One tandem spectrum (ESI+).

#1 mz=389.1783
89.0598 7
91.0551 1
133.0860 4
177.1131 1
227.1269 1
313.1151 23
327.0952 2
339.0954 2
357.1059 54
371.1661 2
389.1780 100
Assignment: By mass alone: 133.0860 C6H13O3+, 89.0598 C4H9O2+. No formula scored well. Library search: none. Retention 485 s.

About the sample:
Species: Solanum lycopersicum
Acquired on: Q Exactive
Study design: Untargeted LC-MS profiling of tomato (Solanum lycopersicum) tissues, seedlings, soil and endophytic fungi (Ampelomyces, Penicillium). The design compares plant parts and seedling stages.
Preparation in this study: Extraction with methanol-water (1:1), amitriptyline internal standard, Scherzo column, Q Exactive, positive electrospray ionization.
Sample metadata: material: Seedling; method: Scherzo column, positive ESI, Q Exactive; time: 3 days post planting; extract: methanol-water (1:1)
Project: Tomato Endophyte Positive Mode
Repository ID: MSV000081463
